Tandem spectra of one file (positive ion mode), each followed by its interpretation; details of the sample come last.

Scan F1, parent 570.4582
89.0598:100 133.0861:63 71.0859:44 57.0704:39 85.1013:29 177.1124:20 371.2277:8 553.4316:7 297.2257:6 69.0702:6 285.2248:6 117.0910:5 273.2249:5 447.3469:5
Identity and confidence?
Tentatively CCCCCCCCCCCCCOCCOCCOCCOCCOCCOCCOCCOCCO or a related isomer (C29H60O9, [M+NH4]+). Class: Organooxygen compounds. Elutes at 292 s.
Chance of each structure for C29H60O9 [M+NH4]+: CCCCCCCCCCCCCOCCOCCOCCOCCOCCOCCOCCOCCO: 41%; CC(C)CCCCCCCCCCOCCOCCOCCOCCOCCOCCOCCOCCO: 10%; not listed: 49%
Assigned peaks: 57.0704 C4H9+; 69.0702 C5H9+; 71.0859 C5H11+; 85.1013 C6H13+; 89.0598 C4H9O2+; 117.0910 C6H13O2+; 133.0861 C6H13O3+; 177.1124 C8H17O4+; 371.2277 C16H35O9+; 553.4316 C29H61O9+ loss of NH3

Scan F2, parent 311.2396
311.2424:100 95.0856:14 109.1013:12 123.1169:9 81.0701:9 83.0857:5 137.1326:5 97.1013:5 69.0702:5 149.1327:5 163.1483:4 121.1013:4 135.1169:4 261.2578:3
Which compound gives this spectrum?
Fragments with one fitting formula: 163.1483 C12H19+, 149.1327 C11H17+, 137.1326 C10H17+, 135.1169 C10H15+, 123.1169 C9H15+, 121.1013 C9H13+, 109.1013 C8H13+, 97.1013 C7H13+, 95.0856 C7H11+, 83.0857 C6H11+, 81.0701 C6H9+, 69.0702 C5H9+. Ranked ion formulas (unconfirmed): C19H35OS+ (100% of fragment height). Elutes at 293 s.

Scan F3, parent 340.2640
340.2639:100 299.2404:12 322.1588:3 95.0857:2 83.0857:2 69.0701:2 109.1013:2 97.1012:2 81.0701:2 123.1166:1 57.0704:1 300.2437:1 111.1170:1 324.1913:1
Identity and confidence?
Fragments with one fitting formula: 123.1166 C9H15+, 111.1170 C8H15+, 109.1013 C8H13+, 97.1012 C7H13+, 95.0857 C7H11+, 83.0857 C6H11+, 81.0701 C6H9+, 69.0701 C5H9+, 57.0704 C4H9+. Elutes at 300 s.

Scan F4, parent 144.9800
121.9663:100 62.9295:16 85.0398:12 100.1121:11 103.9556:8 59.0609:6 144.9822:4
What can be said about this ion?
Unknown. Elutes at 299 s.

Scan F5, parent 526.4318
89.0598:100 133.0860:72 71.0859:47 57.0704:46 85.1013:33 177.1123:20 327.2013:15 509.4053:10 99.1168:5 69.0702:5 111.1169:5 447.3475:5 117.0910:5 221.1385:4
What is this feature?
Tentatively CCCCCCCCCCCCCOCCOCCOCCOCCOCCOCCOCCO or a related isomer (C27H56O8, [M+NH4]+). Class: Organooxygen compounds. Elutes at 291 s.
Chance of each structure for C27H56O8 [M+NH4]+: CCCCCCCCCCCCCOCCOCCOCCOCCOCCOCCOCCO: 69%; CC(C)CCCCCCCCCCOCCOCCOCCOCCOCCOCCOCCO: 4%; not listed: 27%
Assigned peaks: 57.0704 C4H9+; 69.0702 C5H9+; 71.0859 C5H11+; 85.1013 C6H13+; 99.1168 C7H15+; 111.1169 C8H15+; 117.0910 C6H13O2+; 327.2013 C14H31O8+; 509.4053 C27H57O8+ loss of NH3

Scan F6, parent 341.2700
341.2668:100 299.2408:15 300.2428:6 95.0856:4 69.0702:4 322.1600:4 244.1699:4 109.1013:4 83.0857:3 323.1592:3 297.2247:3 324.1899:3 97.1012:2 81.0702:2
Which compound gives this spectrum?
Ion formula C20H37O4+; adduct and structure open. This scan alone may not settle the call. Elutes at 298 s.

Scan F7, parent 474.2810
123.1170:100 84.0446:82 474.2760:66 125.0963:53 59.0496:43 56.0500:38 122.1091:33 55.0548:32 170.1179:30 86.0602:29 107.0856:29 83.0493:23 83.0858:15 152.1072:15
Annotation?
Ion C22H40N3O8+, likely [M+NH4]+ of C22H36N2O8; structure open. Another ion of the same compound would help confirm this. Elutes at 293 s.
Assigned peaks: 55.0548 C4H7+; 56.0500 C3H6N+; 59.0496 C3H7O+; 83.0493 C5H7O+; 83.0858 C6H11+; 84.0446 C4H6NO+; 86.0602 C4H8NO+; 107.0856 C8H11+; 123.1170 C9H15+; 125.0963 C8H13O+; 152.1072 C9H14NO+; 170.1179 C9H16NO2+; 474.2760 C22H40N3O8+ (precursor)

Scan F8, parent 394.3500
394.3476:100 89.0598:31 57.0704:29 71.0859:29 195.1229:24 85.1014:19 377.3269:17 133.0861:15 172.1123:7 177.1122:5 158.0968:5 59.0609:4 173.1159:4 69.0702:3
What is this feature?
Fragments with one fitting formula: 172.1123 C12H14N+, 158.0968 C11H12N+, 89.0598 C4H9O2+, 85.1014 C6H13+, 71.0859 C5H11+, 69.0702 C5H9+, 59.0609 C2H7N2+, 57.0704 C4H9+. Often a marker: 89.0598 (polyethylene glycol unit); isomers are possible. Elutes at 292 s.

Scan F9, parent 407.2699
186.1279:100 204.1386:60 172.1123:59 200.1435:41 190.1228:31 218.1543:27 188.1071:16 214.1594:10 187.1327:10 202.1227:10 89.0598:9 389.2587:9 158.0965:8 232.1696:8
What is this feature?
Best ion formula, uncertain: C26H35N2O2+. Elutes at 296 s.
Assigned peaks: 158.0965 C11H12N+; 172.1123 C12H14N+; 186.1279 C13H16N+; 188.1071 C12H14NO+; 190.1228 C12H16NO+; 200.1435 C14H18N+; 202.1227 C13H16NO+; 204.1386 C13H18NO+; 214.1594 C15H20N+; 218.1543 C14H20NO+; 232.1696 C15H22NO+; 389.2587 C26H33N2O+ loss of H2O

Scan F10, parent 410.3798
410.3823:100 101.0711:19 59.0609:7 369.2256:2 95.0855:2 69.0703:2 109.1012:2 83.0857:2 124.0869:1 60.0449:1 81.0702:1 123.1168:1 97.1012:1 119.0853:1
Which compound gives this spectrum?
Fragments with one fitting formula: 124.0869 C6H10N3+, 123.1168 C9H15+, 119.0853 C9H11+, 109.1012 C8H13+, 101.0711 C4H9N2O+, 97.1012 C7H13+, 95.0855 C7H11+, 83.0857 C6H11+, 81.0702 C6H9+, 69.0703 C5H9+, 60.0449 C2H6NO+, 59.0609 C2H7N2+. Elutes at 302 s.

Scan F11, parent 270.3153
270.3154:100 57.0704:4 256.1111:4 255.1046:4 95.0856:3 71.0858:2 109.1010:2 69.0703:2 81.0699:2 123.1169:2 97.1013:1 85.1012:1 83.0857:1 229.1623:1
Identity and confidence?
Ion formula C18H40N+; adduct and structure open. Elutes at 294 s.

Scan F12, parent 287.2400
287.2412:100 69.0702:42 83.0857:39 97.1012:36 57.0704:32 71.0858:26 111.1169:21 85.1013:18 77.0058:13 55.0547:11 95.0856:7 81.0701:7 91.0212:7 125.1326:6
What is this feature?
Fragments with one fitting formula: 125.1326 C9H17+, 111.1169 C8H15+, 97.1012 C7H13+, 85.1013 C6H13+, 83.0857 C6H11+, 81.0701 C6H9+, 71.0858 C5H11+, 69.0702 C5H9+, 57.0704 C4H9+, 55.0547 C4H7+. Ranked ion formulas (unconfirmed): C17H35OS+ (100% of fragment height). Elutes at 297 s.

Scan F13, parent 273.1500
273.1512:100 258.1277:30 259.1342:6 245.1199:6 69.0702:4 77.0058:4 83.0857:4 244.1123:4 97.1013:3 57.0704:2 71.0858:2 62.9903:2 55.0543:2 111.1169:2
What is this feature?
Best ion formula, uncertain: C15H18FN4+. This scan alone may not settle the call. Elutes at 303 s.
Assigned peaks: 55.0543 C4H7+; 57.0704 C4H9+; 69.0702 C5H9+; 71.0858 C5H11+; 83.0857 C6H11+; 97.1013 C7H13+; 111.1169 C8H15+; 244.1123 C13H13FN4+•; 245.1199 C13H14FN4+ loss of C2H4; 258.1277 C14H15FN4+•; 259.1342 C14H16FN4+ loss of CH2; 273.1512 C15H18FN4+ (precursor)

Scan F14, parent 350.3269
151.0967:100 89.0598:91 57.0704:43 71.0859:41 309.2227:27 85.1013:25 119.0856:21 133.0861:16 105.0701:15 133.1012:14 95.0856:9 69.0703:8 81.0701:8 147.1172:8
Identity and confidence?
Tentatively 2-[2-(2-tridecoxyethoxy)ethoxy]ethanol, CCCCCCCCCCCCCOCCOCCOCCO or a related isomer (C19H40O4, [M+NH4]+). Class: Organooxygen compounds. Elutes at 304 s.
Chance of each structure for C19H40O4 [M+NH4]+: 2-[2-(2-tridecoxyethoxy)ethoxy]ethanol, CCCCCCCCCCCCCOCCOCCOCCO: 54%; 2-[2-[2-(11-methyldodecoxy)ethoxy]ethoxy]ethanol, CC(C)CCCCCCCCCCOCCOCCOCCO: 7%; not listed: 39%
Assigned peaks: 57.0704 C4H9+; 69.0703 C5H9+; 71.0859 C5H11+; 81.0701 C6H9+; 85.1013 C6H13+; 95.0856 C7H11+; 105.0701 C8H9+; 119.0856 C9H11+; 133.1012 C10H13+; 147.1172 C11H15+; 151.0967 C6H15O4+

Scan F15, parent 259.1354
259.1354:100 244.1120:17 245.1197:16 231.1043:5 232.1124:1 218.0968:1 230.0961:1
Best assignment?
Mass differences fit C2H4 to 231.1043. Ranked ion formulas (unconfirmed): C13H23O3S+ (100% of fragment height). Elutes at 296 s.

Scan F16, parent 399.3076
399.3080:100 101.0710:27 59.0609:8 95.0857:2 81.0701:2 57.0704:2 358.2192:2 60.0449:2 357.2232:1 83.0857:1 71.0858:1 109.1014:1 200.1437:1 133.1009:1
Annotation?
Ion formula C21H44NaO5+; adduct and structure open. Another ion of the same compound would help confirm this. Elutes at 294 s.

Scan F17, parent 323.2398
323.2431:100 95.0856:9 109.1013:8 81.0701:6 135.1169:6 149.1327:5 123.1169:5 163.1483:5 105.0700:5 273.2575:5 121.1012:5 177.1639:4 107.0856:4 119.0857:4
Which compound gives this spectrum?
Fragments with one fitting formula: 163.1483 C12H19+, 149.1327 C11H17+, 135.1169 C10H15+, 123.1169 C9H15+, 121.1012 C9H13+, 119.0857 C9H11+, 109.1013 C8H13+, 107.0856 C8H11+, 105.0700 C8H9+, 95.0856 C7H11+, 81.0701 C6H9+. Ranked ion formulas (unconfirmed): C20H35OS+ (100% of fragment height). Elutes at 298 s.

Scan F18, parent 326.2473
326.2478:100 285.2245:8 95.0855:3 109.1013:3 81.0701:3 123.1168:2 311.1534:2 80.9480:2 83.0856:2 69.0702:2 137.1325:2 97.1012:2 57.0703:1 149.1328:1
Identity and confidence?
Best ion formula, uncertain: C22H32NO+. Elutes at 297 s.
Assigned peaks: 57.0703 C4H9+; 69.0702 C5H9+; 81.0701 C6H9+; 83.0856 C6H11+; 95.0855 C7H11+; 97.1012 C7H13+; 109.1013 C8H13+; 123.1168 C9H15+; 137.1325 C10H17+; 149.1328 C11H17+; 326.2478 C22H32NO+ (precursor)

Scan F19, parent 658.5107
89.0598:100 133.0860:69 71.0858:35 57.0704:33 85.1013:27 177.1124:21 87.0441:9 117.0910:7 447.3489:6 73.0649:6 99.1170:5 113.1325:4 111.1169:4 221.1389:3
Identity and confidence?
Tentatively C13-Alcohol-10-ethoxylate, CCCCCCCCCCCCCOCCOCCOCCOCCOCCOCCOCCOCCOCCOCCO or a related isomer (C33H68O11, [M+NH4]+). Class: Organooxygen compounds. Elutes at 294 s.
Chance of each structure for C33H68O11 [M+NH4]+: C13-Alcohol-10-ethoxylate, CCCCCCCCCCCCCOCCOCCOCCOCCOCCOCCOCCOCCOCCOCCO: 38%; CC(C)CCCCCCCCCCOCCOCCOCCOCCOCCOCCOCCOCCOCCOCCO: 4%; not listed: 58%
Assigned peaks: 57.0704 C4H9+; 71.0858 C5H11+; 73.0649 C4H9O+; 85.1013 C6H13+; 87.0441 C4H7O2+; 89.0598 C4H9O2+; 99.1170 C7H15+; 117.0910 C6H13O2+; 133.0860 C6H13O3+; 177.1124 C8H17O4+

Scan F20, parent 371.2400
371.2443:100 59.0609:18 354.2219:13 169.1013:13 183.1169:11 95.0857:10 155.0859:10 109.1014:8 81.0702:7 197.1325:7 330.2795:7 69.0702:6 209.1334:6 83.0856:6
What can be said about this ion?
Fragments with one fitting formula: 169.1013 C13H13+, 155.0859 C12H11+, 109.1014 C8H13+, 95.0857 C7H11+, 83.0856 C6H11+, 81.0702 C6H9+, 69.0702 C5H9+, 59.0609 C2H7N2+. Elutes at 304 s.

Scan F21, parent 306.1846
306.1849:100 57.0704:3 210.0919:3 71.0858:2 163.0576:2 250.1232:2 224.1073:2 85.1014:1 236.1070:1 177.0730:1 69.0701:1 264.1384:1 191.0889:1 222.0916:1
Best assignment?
Best ion formula, uncertain: C21H24NO+. Elutes at 293 s.
Assigned peaks: 57.0704 C4H9+; 69.0701 C5H9+; 71.0858 C5H11+; 85.1014 C6H13+; 210.0919 C14H12NO+ loss of C7H12; 222.0916 C15H12NO+ loss of C6H12; 224.1073 C15H14NO+ loss of C6H10; 236.1070 C16H14NO+ loss of C5H10; 250.1232 C17H16NO+ loss of C4H8; 264.1384 C18H18NO+ loss of C3H6; 306.1849 C21H24NO+ (precursor)

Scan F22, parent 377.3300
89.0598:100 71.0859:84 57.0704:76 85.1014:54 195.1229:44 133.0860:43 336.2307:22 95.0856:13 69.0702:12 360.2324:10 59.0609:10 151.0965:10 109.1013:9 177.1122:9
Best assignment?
Fragments with one fitting formula: 109.1013 C8H13+, 95.0856 C7H11+, 89.0598 C4H9O2+, 85.1014 C6H13+, 71.0859 C5H11+, 69.0702 C5H9+, 59.0609 C2H7N2+, 57.0704 C4H9+. Often a marker: 89.0598 (polyethylene glycol unit); isomers are possible. Elutes at 295 s.

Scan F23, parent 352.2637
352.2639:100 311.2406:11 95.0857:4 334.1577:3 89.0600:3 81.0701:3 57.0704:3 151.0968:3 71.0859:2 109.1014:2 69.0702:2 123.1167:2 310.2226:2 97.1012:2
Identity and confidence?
Best ion formula, uncertain: C24H34NO+. Another ion of the same compound would help confirm this. Elutes at 301 s.

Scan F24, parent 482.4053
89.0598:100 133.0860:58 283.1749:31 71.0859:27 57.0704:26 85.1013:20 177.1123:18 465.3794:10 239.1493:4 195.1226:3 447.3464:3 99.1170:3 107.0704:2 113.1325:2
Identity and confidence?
Ion C25H56NO7+, likely [M+NH4]+ of C25H52O7; structure open. Class: Organooxygen compounds. Elutes at 301 s.
Chance of each structure for C25H52O7 [M+NH4]+: CCCCCCCCCCCCCOCCOCCOCCOCCOCCOCCO: 28%; CCCCCCCCCCCC(C)OCCOCCOCCOCCOCCOCCO (in silico): 6%; not listed: 66%
Assigned peaks: 57.0704 C4H9+; 71.0859 C5H11+; 85.1013 C6H13+; 283.1749 C12H27O7+; 465.3794 C25H53O7+ loss of NH3

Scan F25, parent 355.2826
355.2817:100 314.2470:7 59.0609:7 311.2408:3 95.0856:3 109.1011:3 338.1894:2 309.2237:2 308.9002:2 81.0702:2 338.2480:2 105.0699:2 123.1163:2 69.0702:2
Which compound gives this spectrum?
Fragments with one fitting formula: 123.1163 C9H15+, 109.1011 C8H13+, 105.0699 C8H9+, 95.0856 C7H11+, 81.0702 C6H9+, 69.0702 C5H9+, 59.0609 C2H7N2+. Elutes at 294 s.

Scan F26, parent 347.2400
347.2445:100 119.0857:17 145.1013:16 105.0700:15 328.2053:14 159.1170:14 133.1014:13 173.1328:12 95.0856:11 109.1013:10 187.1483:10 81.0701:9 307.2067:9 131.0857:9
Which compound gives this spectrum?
Fragments with one fitting formula: 173.1328 C13H17+, 159.1170 C12H15+, 145.1013 C11H13+, 133.1014 C10H13+, 131.0857 C10H11+, 119.0857 C9H11+, 109.1013 C8H13+, 105.0700 C8H9+, 95.0856 C7H11+, 81.0701 C6H9+. Elutes at 293 s.

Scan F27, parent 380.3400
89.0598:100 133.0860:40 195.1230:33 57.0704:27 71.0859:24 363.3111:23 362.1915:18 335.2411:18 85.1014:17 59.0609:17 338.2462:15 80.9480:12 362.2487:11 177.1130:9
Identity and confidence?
Fragments with one fitting formula: 89.0598 C4H9O2+, 85.1014 C6H13+, 71.0859 C5H11+, 59.0609 C2H7N2+, 57.0704 C4H9+. Often a marker: 89.0598 (polyethylene glycol unit); isomers are possible. Elutes at 297 s.

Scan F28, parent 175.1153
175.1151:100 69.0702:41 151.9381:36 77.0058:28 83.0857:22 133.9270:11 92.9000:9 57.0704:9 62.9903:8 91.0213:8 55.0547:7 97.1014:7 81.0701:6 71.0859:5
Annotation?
Best ion formula, uncertain: C9H19OS+. Elutes at 291 s.
Chance of each structure for C9H18OS [M+H]+: CCCCCCCCC=S=O (in silico): 13%; not listed: 87%
Assigned peaks: 55.0547 C4H7+; 57.0704 C4H9+; 62.9903 CH3OS+; 69.0702 C5H9+; 71.0859 C5H11+; 77.0058 C2H5OS+ loss of C7H14; 81.0701 C6H9+ loss of C3H10OS; 83.0857 C6H11+ loss of C3H8OS; 91.0213 C3H7OS+ loss of C6H12; 97.1014 C7H13+ loss of C2H6OS; 175.1151 C9H19OS+ (precursor)

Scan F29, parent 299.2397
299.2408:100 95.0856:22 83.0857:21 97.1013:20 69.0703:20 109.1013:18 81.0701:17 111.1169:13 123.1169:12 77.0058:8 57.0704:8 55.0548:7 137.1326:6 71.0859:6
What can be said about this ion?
Fragments with one fitting formula: 137.1326 C10H17+, 123.1169 C9H15+, 111.1169 C8H15+, 109.1013 C8H13+, 97.1013 C7H13+, 95.0856 C7H11+, 83.0857 C6H11+, 81.0701 C6H9+, 71.0859 C5H11+, 69.0703 C5H9+, 57.0704 C4H9+, 55.0548 C4H7+. Ranked ion formulas (unconfirmed): C18H35OS+ (100% of fragment height). Elutes at 301 s.

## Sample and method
Source given for the study: environmental samples
Acquired on: Q Exactive
Study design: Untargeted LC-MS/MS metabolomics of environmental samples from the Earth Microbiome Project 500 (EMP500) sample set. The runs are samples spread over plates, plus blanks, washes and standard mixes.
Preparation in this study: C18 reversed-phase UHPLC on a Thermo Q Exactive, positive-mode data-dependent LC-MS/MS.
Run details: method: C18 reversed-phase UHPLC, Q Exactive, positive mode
Study: EMP 500 Metabolomics
